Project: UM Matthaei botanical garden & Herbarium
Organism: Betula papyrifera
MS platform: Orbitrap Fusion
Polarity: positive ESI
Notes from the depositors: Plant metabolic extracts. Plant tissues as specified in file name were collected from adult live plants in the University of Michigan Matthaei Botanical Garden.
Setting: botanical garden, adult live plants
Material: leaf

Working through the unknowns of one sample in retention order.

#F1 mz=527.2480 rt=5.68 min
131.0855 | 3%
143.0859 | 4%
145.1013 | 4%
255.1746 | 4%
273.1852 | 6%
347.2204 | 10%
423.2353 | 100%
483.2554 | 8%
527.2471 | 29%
Ion formula probably C24H40NaO11+. This scan alone may not settle the call.

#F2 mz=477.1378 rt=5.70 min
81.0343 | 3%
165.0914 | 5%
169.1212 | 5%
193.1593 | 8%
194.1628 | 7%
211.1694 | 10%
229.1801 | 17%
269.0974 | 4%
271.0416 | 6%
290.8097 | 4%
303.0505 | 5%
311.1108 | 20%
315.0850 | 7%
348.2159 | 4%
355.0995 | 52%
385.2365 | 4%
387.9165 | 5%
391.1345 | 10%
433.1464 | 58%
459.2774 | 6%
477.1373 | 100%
Assigned ions: 311.1108 C13H20NaO7+, 211.1694 C13H23O2+. Ion C21H26NaO11+, likely [M+Na]+ of C21H26O11; structure open.

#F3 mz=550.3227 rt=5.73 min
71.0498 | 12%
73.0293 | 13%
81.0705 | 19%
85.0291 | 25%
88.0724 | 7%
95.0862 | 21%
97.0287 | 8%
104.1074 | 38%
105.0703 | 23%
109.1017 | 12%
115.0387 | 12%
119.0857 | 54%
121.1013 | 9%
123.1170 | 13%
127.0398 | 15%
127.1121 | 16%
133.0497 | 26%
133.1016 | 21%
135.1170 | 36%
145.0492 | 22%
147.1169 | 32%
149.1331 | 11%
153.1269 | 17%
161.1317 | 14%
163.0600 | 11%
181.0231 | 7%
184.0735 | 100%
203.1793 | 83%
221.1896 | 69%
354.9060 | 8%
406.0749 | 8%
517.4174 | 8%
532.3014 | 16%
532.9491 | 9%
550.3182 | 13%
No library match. No confident formula. Small ions: 135.1170 C10H15+, 119.0857 C9H11+, 104.1074 C5H14NO+.

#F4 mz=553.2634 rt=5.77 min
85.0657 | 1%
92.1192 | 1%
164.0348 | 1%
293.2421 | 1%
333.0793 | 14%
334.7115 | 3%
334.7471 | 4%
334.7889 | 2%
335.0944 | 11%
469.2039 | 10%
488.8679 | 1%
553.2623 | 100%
Ion formula probably C26H42NaO11+. This scan alone may not settle the call.

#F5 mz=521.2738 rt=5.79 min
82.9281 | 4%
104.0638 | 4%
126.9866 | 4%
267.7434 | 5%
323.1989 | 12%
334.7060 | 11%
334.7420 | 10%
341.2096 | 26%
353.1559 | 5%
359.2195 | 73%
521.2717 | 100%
Ion formula probably C26H42NaO9+. This scan alone may not settle the call.

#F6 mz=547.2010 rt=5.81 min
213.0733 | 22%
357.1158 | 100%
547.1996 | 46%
Ion formula probably C24H35O14+. This ion alone may not settle the call.

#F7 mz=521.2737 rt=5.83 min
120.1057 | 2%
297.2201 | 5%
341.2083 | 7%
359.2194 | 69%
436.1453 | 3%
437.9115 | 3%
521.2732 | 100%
Ion formula probably C26H42NaO9+. This scan alone may not settle the call.

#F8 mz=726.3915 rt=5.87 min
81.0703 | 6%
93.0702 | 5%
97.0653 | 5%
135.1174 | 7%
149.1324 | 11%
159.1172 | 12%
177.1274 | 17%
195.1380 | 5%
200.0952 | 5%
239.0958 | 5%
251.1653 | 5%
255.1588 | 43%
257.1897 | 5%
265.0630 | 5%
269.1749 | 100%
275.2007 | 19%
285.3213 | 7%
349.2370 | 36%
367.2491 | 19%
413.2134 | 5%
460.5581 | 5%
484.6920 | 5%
Ion C33H60NO16+, likely [M+NH4]+ of C33H56O16; structure open. This scan alone may not settle the call.

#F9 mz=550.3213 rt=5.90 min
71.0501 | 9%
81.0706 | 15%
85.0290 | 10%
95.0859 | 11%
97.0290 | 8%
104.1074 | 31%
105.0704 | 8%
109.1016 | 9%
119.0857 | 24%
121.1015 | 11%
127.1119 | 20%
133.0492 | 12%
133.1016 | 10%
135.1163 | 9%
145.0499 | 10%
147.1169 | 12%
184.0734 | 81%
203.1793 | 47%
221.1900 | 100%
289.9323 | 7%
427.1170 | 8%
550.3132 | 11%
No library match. No confident formula. Small ions: 127.1119 C8H15O+, 119.0857 C9H11+, 104.1074 C5H14NO+.

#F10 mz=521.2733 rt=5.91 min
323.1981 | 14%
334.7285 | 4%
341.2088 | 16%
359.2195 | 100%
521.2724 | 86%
Ion formula probably C26H42NaO9+. This scan alone may not settle the call.

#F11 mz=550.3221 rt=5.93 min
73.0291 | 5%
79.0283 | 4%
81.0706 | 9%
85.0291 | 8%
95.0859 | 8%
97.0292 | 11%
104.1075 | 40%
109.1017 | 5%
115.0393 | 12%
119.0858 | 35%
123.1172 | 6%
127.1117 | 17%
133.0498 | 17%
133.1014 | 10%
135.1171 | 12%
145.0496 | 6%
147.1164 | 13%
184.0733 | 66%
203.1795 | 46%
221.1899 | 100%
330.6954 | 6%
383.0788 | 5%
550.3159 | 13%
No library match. No confident formula. Small ions: 127.1117 C8H15O+, 119.0858 C9H11+, 104.1075 C5H14NO+.

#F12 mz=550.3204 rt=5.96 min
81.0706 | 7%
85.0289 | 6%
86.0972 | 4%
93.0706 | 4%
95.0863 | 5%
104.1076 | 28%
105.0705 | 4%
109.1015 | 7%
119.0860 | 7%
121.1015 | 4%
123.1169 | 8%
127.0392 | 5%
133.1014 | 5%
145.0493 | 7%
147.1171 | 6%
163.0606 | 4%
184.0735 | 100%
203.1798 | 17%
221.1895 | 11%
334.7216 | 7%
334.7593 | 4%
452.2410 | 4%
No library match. No confident formula. Small ions: 123.1169 C9H15+, 109.1015 C8H13+, 104.1076 C5H14NO+.

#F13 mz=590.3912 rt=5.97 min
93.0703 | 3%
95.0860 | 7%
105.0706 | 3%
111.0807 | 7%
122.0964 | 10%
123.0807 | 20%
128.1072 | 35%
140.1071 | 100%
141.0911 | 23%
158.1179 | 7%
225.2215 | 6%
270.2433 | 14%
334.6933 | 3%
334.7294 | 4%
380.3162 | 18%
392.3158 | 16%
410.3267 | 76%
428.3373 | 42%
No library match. Formula candidates: C30H56NO10+ (score 0.58, explains 90%). If C30H56NO10+: fragment formulas: 428.3373 C24H46NO5+, 410.3267 C24H44NO4+, 380.3162 C23H42NO3+, 270.2433 C16H32NO2+, 141.0911 C8H13O2+, 123.0807 C8H11O+.

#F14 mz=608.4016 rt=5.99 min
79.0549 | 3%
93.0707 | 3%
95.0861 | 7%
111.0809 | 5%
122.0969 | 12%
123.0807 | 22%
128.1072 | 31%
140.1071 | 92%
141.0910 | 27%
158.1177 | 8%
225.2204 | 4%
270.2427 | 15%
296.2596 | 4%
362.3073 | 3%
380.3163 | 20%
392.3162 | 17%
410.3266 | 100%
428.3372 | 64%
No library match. No confident formula. Small ions: 141.0910 C8H13O2+, 140.1071 C8H14NO+, 128.1072 C7H14NO+.

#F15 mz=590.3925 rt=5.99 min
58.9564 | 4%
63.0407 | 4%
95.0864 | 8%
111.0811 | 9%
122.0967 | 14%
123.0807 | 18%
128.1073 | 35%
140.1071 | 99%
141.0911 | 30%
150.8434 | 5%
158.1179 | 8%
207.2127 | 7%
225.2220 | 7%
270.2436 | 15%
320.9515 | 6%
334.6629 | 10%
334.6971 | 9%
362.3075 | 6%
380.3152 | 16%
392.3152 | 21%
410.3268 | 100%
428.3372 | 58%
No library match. No confident formula. Small ions: 141.0911 C8H13O2+, 140.1071 C8H14NO+, 128.1073 C7H14NO+.

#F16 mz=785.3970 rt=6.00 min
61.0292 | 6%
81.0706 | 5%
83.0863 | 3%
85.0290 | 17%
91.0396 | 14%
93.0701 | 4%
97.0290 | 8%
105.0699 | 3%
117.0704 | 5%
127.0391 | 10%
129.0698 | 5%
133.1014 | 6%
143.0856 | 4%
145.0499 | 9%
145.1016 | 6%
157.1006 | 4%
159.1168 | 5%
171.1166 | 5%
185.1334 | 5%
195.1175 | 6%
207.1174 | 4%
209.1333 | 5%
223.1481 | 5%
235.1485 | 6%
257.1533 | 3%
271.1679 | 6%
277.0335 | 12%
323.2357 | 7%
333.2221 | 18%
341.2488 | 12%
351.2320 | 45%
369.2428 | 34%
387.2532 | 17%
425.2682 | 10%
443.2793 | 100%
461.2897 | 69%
Assigned ions: 443.2793 C27H39O5+, 369.2428 C24H33O3+, 351.2320 C24H31O2+. Ion formula probably C39H61O16+.
